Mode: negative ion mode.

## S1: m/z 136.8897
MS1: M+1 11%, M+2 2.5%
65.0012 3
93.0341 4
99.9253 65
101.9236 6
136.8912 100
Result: Likely inorganic or metal-containing ion. Confidence 0.80. tR 6.3 min. CE 35.

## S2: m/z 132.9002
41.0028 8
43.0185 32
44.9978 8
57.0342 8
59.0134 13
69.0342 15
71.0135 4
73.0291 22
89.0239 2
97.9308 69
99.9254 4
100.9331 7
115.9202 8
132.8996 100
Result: No confident formula. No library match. tR 6.3 min. CE 35.

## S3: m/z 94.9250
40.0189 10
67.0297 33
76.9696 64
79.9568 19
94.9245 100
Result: Likely inorganic or metal-containing ion. Confidence 0.80. tR 6.3 min. CE 35.

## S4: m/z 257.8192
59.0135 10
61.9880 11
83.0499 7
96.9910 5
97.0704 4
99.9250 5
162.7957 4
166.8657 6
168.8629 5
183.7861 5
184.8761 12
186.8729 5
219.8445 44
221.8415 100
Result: Likely inorganic or metal-containing ion. Confidence 0.80. tR 6.3 min. CE 35.

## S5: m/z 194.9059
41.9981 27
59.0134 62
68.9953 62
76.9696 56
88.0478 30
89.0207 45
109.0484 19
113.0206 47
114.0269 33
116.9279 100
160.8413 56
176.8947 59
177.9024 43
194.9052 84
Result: Reads as iron adduct ion (FeC2H3O5S-). Confidence 0.79. tR 6.3 min. CE 35.

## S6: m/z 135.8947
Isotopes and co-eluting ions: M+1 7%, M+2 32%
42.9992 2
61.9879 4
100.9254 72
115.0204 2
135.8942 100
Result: Likely inorganic or metal-containing ion. Confidence 0.80. tR 6.3 min. CE 35.

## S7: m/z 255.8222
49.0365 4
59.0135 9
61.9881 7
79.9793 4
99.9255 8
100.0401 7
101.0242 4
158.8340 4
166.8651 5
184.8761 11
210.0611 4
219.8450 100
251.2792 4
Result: Likely inorganic or metal-containing ion. This scan alone may not settle the call. Confidence 0.78. The spectrum may be mixed. tR 6.3 min. CE 35.

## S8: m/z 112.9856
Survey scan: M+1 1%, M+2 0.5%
40.0189 4
41.0029 6
68.9954 100 CF3- loss of CO2
Result: [M-H]- of C2HF3O2; a weak lead is Trifluoroacetic acid, O=C(O)C(F)(F)F or something close to it. Class: Carboxylic acids and derivatives. Confidence 0.52. tR 6.2 min. CE 35.
Chance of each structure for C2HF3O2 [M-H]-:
- Trifluoroacetic acid, O=C(O)C(F)(F)F 49%
- none of these 51%

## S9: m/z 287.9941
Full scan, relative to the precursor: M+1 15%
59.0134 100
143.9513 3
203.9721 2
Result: Low-mass fragments fit 59.0134 C2H3O2-. Formula candidates: C8H8N3O5P2-, score 0.32. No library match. tR 6.4 min. CE 35.

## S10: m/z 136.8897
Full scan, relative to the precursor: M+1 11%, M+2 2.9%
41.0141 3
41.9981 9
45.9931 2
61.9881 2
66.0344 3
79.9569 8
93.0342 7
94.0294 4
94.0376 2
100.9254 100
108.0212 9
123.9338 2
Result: Likely inorganic or metal-containing ion. This scan alone may not settle the call. Confidence 0.74. tR 6.2 min. CE 35.

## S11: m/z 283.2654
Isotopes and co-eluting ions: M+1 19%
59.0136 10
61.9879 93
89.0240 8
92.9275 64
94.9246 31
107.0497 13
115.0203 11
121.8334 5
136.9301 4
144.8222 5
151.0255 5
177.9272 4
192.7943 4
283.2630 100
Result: Ion formula probably C18H35O2-. Much of the strong signal is not assigned to this ion. tR 6.4 min. CE 35.

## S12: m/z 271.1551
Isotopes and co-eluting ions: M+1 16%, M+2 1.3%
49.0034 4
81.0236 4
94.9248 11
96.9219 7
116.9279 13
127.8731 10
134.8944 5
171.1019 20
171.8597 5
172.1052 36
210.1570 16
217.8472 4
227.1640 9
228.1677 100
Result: Composition C14H23O5-; not identified further. This scan alone may not settle the call. Much of the strong signal is not assigned to this ion. tR 6.3 min. CE 35.

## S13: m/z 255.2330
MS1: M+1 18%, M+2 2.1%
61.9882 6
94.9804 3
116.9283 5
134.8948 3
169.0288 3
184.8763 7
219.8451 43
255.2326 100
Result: Ion formula probably C16H31O2-. tR 6.3 min. CE 35.

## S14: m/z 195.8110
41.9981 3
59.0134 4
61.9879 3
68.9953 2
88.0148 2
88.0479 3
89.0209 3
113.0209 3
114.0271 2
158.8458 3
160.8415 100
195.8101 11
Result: Likely inorganic or metal-containing ion. This scan alone may not settle the call. Confidence 0.78. tR 6.2 min. CE 35.

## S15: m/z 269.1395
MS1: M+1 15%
59.0134 100 C2H3O2-
61.9881 4
69.0343 6 C4H5O-
87.0084 4 C3H3O3-
92.9275 47
94.9246 29
116.9282 6
143.0457 6
165.1279 5 C11H17O-
181.1230 8 C11H17O2- loss of C3H4O3
191.1075 4
207.1381 28 C13H19O2- loss of CH2O3
209.1174 36 C12H17O3- loss of C2H4O2
269.1388 8 C14H21O5- precursor
Result: Ion formula probably C14H21O5-. Confidence 0.80. tR 6.3 min. CE 35.

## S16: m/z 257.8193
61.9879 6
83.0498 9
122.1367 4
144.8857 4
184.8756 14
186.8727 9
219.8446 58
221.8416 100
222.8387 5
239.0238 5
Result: Likely inorganic or metal-containing ion. Confidence 0.80. tR 6.2 min. CE 35.

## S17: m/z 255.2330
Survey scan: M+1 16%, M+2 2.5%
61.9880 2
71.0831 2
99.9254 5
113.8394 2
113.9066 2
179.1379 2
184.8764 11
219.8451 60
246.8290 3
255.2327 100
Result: Composition C16H31O2-; not identified further. tR 6.2 min. CE 35.

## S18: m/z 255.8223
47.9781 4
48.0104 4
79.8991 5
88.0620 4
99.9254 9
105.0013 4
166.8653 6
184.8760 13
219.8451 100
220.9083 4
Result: Likely inorganic or metal-containing ion. This scan alone may not settle the call. Confidence 0.78. The spectrum may be mixed. tR 6.2 min. CE 35.

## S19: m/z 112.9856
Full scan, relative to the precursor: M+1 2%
41.0029 4
68.9954 100 CF3- loss of CO2
Result: [M-H]- of C2HF3O2; a weak lead is Trifluoroacetic acid, O=C(O)C(F)(F)F or something close to it. Class: Carboxylic acids and derivatives. Confidence 0.52. tR 6.3 min. CE 35.
Chance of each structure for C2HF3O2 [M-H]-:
- Trifluoroacetic acid, O=C(O)C(F)(F)F 49%
- none of these 51%

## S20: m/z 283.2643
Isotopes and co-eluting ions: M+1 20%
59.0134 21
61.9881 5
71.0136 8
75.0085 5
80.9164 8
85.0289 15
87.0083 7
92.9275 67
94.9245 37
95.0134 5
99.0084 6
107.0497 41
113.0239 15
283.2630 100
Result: Likely formula C18H36O2 ([M-H]-, ion C18H35O2-). tR 6.2 min. CE 35.

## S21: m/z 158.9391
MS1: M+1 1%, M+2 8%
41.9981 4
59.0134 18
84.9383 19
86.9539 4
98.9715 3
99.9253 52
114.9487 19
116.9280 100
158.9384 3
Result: Likely inorganic or metal-containing ion. Confidence 0.80. tR 6.3 min. CE 35.

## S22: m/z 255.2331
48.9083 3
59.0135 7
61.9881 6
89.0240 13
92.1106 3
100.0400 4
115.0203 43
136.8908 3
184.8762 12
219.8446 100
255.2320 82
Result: Ion formula probably C16H31O2-. The spectrum may be mixed. tR 6.3 min. CE 35.

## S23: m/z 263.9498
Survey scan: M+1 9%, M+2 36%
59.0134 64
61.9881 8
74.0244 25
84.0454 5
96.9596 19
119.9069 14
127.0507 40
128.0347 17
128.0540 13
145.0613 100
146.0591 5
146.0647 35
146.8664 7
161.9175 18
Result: Low-mass fragments fit 59.0134 C2H3O2-. No confident formula. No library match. tR 6.2 min. CE 35.

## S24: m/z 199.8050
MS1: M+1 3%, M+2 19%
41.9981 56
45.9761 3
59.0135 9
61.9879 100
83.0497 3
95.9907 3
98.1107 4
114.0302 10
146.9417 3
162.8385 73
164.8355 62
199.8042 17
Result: Likely inorganic or metal-containing ion. Confidence 0.80. tR 6.3 min. CE 35.

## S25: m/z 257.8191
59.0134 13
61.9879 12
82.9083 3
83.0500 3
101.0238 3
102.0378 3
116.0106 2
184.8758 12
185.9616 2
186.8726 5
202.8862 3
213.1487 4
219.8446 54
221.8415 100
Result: Likely inorganic or metal-containing ion. Confidence 0.80. tR 6.4 min. CE 35.

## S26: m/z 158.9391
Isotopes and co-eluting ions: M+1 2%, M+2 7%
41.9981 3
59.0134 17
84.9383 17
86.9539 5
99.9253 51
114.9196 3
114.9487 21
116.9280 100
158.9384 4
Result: Likely inorganic or metal-containing ion. Confidence 0.80. tR 6.2 min. CE 35.

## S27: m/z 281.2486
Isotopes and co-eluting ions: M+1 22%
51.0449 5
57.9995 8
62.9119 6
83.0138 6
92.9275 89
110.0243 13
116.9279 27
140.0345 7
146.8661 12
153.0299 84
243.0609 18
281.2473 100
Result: Ion formula probably C18H33O2-. This scan alone may not settle the call. Much of the strong signal is not assigned to this ion. tR 6.3 min. CE 35.

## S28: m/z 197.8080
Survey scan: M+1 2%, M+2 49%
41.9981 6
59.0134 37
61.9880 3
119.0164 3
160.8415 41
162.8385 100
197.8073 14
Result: Likely inorganic or metal-containing ion. Confidence 0.80. tR 6.2 min. CE 35.

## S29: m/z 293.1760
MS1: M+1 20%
61.9880 5
71.0135 15 C3H3O2-
85.0738 5
92.9278 6
96.9597 5
101.0661 5
111.0198 5
136.0887 17 C9H12O-•
192.1149 18 C12H16O2-•
193.1587 21 C13H21O-
220.1462 52 C14H20O2-•
221.1538 100 C14H21O2- loss of C3H4O2
236.1044 57 C13H16O4-•
249.1862 5
Result: [M-H]- of C17H26O4; probably CC(C)(C)C1=CC(O)(CCC(=O)O)C=C(C(C)(C)C)C1=O or a near isomer. Class: Prenol lipids. Confidence 0.82. tR 6.2 min. CE 35.
Chance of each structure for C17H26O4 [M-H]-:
- CC(C)(C)C1=CC(O)(CCC(=O)O)C=C(C(C)(C)C)C1=O 48%
- none of these 52%

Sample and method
Source: Homo sapiens
Mass spectrometer: Thermo Orbitrap Fusion Lumos Tribrid
Study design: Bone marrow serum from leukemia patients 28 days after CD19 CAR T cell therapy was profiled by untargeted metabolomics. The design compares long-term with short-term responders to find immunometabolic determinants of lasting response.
Method: HILIC negative
Clinical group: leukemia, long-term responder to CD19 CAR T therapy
Material: bone marrow serum
Time: day 28 after CAR T infusion
Treatment: CD19 CAR T cell therapy
Study: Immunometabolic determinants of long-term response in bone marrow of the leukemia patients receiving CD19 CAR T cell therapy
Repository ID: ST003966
